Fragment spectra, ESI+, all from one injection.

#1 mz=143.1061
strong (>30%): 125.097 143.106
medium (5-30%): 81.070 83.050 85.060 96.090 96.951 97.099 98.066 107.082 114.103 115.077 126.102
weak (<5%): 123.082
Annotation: Precursor loses H2O to 125.097. Composition C8H15O2+; not identified further. A better scan would help confirm this. Confidence 0.98. Observed at 96 s.

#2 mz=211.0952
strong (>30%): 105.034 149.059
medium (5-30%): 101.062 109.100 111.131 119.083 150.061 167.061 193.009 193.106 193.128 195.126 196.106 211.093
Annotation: Composition C11H15O4+; not identified further. A better scan would help confirm this. Observed at 97 s.

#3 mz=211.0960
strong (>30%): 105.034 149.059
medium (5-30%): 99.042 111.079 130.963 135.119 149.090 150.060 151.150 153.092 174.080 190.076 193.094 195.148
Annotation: Composition C11H15O4+; not identified further. A better scan would help confirm this. Observed at 99 s.

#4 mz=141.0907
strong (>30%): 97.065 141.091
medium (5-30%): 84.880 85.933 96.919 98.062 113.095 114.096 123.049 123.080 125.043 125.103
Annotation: Precursor loses H2O to 123.080, CO to 113.095. Likely formula C8H12O2 ([M+H]+, ion C8H13O2+). A better scan would help confirm this. Confidence 0.81. Observed at 100 s.
Chance of each structure for C8H12O2 [M+H]+: 1-methyl-8-oxabicyclo[3.2.1]oct-6-en-3-ol, CC12C=CC(CC(O)C1)O2: 0.07 | 1,4-dioxaspiro[4.5]dec-6-ene, C1=CC2(CCC1)OCCO2: 0.04 | none of these: 0.89

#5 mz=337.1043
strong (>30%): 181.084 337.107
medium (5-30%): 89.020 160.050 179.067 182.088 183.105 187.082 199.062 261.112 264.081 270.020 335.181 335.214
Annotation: Best ion formula, uncertain: C18H18NaO5+. Another ion of the same compound would help confirm this. Observed at 100 s.

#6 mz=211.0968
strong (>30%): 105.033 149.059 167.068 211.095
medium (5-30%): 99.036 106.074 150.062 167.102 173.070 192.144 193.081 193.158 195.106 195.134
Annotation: Composition C11H15O4+; not identified further. A better scan would help confirm this. Observed at 102 s.

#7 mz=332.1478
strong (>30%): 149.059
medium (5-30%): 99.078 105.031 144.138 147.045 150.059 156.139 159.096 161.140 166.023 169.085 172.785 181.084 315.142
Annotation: Composition C18H22NO5+; not identified further. A better scan would help confirm this. Observed at 102 s.

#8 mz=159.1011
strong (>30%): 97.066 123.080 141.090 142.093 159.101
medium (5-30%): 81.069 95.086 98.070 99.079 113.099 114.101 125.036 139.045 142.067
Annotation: Precursor loses H2O to 141.090, 2 H2O to 123.080, C2H4O2 to 99.079, CH2O2 + H2O to 95.086. Likely formula C8H14O3 ([M+H]+, ion C8H15O3+). A better scan would help confirm this. Confidence 0.92. Observed at 103 s.

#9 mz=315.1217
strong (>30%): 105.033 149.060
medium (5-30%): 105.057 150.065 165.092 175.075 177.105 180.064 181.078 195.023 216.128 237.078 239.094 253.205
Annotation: Precursor loses C6H6 to 237.078. Main product ions: 239.094 C12H15O5+, 175.075 C11H11O2+, 149.060 C9H9O2+, 105.033 C7H5O+. Likely Diethylene glycol dibenzoate, O=C(OCCOCCOC(=O)c1ccccc1)c1ccccc1 (C18H18O5, [M+H]+). Confidence 0.83. Observed at 103 s.
Chance of each structure for C18H18O5 [M+H]+: Diethylene glycol dibenzoate, O=C(OCCOCCOC(=O)c1ccccc1)c1ccccc1: 0.83 | none of these: 0.17

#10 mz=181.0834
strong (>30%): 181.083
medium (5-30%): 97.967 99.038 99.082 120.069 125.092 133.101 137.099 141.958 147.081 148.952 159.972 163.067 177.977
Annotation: Best ion formula, uncertain: C8H14NaO3+. Another ion of the same compound would help confirm this. Some main peaks are unassigned, so the spectrum may be mixed. Observed at 104 s.

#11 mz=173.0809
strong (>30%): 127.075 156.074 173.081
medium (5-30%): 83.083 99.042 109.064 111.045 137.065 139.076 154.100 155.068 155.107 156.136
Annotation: Precursor loses CH2O2 to 127.075, CH2O2 + H2O to 109.064. Likely formula C8H12O4 ([M+H]+, ion C8H13O4+). Observed at 107 s.

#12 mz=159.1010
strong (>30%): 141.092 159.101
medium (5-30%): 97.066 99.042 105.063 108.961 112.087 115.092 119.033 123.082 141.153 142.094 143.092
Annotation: Precursor loses H2O to 141.092. Likely formula C8H14O3 ([M+H]+, ion C8H15O3+). Confidence 0.79. Observed at 108 s.

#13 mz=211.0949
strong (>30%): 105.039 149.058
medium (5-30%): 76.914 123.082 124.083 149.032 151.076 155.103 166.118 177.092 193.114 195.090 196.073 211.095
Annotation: Precursor loses C2H4O2 to 151.076. Best ion formula, uncertain: C11H15O4+. A better scan would help confirm this. Some main peaks are unassigned, so the spectrum may be mixed. Observed at 109 s.

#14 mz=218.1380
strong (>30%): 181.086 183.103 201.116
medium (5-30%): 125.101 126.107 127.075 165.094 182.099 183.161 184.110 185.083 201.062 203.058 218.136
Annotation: Precursor loses H2O + NH3 to 183.103, C3H9NO2 to 127.075. Main product ions: 183.103 C10H15O3+, 127.075 C7H11O2+. Composition C10H20NO4+; not identified further. Some main peaks are unassigned, so the spectrum may be mixed. Observed at 112 s.

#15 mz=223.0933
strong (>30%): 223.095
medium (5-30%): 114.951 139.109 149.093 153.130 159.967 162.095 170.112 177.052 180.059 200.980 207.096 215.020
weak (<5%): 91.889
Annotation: Precursor loses C2H6O to 177.052, C2H2O3 to 149.093. Best ion formula, uncertain: C10H16NaO4+. A better scan would help confirm this. Observed at 113 s.

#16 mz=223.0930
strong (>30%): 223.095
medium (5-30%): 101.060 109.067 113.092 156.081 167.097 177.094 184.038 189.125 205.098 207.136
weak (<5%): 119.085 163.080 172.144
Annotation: Best ion formula, uncertain: C10H16NaO4+. A better scan would help confirm this. Observed at 114 s.

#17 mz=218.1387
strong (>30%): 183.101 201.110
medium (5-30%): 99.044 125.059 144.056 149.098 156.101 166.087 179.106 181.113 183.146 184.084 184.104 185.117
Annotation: Precursor loses H2O + NH3 to 183.101. Best ion formula, uncertain: C10H20NO4+. Confidence 0.72. Observed at 114 s.

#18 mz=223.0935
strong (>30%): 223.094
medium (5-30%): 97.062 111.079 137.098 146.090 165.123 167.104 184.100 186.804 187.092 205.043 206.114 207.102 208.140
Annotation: Composition C10H16NaO4+; not identified further. A better scan would help confirm this. Observed at 115 s.

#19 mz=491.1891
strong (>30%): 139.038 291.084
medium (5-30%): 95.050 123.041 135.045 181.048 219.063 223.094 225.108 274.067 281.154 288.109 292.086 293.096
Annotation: Precursor loses C8H13NO5 to 288.109. Candidate ion formulas, none certain: C20H31N2O12+ (96% of fragment height). Observed at 118 s.

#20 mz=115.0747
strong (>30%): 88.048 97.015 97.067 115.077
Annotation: Best ion formula, uncertain: C6H11O2+. Observed at 118 s.

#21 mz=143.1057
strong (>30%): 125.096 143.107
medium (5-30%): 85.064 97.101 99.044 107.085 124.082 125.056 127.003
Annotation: Precursor loses H2O to 125.096, 2 H2O to 107.085, CH2O2 to 97.101. Main product ions: 125.096 C8H13O+, 97.101 C7H13+. Likely formula C8H14O2 ([M+H]+, ion C8H15O2+). Confidence 0.88. Observed at 118 s.
Chance of each structure for C8H14O2 [M+H]+: CCCC1CCCC(=O)O1: 0.20 | 2-hydroxy-2,5,5-trimethylcyclopentan-1-one, CC1(C)CCC(C)(O)C1=O: 0.04 | gamma-Octanolactone, CCCCC1CCC(=O)O1: 0.03 | 3,6-Octanedione, CCC(=O)CCC(=O)CC: 0.03 | none of these: 0.70

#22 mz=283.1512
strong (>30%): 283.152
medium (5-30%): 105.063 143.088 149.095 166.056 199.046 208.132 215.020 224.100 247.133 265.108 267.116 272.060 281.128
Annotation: Precursor loses 2 H2O to 247.133. Best ion formula, uncertain: C15H23O5+. A better scan would help confirm this. Some main peaks are unassigned, so the spectrum may be mixed. Observed at 121 s.

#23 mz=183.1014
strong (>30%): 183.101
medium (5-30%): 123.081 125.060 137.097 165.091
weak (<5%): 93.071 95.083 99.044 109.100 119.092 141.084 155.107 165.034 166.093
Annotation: Precursor loses H2O to 165.091, CO to 155.107, CH2O2 to 137.097, C2H4O2 to 123.081. Likely formula C10H14O3 ([M+H]+, ion C10H15O3+). Confidence 0.88. Observed at 122 s.

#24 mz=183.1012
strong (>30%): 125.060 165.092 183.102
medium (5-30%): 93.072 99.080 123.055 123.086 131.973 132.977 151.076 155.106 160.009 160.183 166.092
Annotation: Precursor loses H2O to 165.092, CO to 155.106, CH4O to 151.076. Composition C10H15O3+; not identified further. Observed at 124 s.

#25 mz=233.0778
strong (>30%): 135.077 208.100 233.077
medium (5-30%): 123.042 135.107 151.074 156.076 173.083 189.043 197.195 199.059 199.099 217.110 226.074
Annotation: Best ion formula, uncertain: C11H14NaO4+. Another ion of the same compound would help confirm this. Some main peaks are unassigned, so the spectrum may be mixed. Observed at 124 s.

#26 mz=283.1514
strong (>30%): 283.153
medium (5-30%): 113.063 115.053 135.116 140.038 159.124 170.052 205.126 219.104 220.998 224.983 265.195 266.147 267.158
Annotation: Best ion formula, uncertain: C15H23O5+. A better scan would help confirm this. Observed at 124 s.

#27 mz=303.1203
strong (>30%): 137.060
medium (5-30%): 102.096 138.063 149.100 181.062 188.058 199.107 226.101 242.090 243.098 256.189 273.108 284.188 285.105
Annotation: Precursor loses CH2O to 273.108, C2H4O2 to 243.098. Peaks explained: 273.108 C14H18NaO4+, 243.098 C13H16NaO3+, 181.062 C11H10NaO+, 137.060 C8H9O2+. Best ion formula, uncertain: C15H20NaO5+. Confidence 0.57. Observed at 124 s.

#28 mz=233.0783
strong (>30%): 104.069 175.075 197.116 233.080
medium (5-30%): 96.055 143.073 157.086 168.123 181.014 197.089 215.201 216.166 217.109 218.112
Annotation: Best ion formula, uncertain: C11H14NaO4+. Another ion of the same compound would help confirm this. Some main peaks are unassigned, so the spectrum may be mixed. Observed at 126 s.

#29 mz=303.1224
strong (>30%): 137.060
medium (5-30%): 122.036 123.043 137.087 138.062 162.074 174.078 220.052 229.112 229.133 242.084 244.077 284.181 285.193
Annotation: Peaks explained: 137.060 C8H9O2+, 123.043 C7H7O2+. Best ion formula, uncertain: C17H19O5+. Confidence 0.59. Observed at 127 s.

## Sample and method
Instrument: maXis
Run type: blank
Method: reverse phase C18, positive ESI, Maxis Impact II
Study: Lululemon clothes study
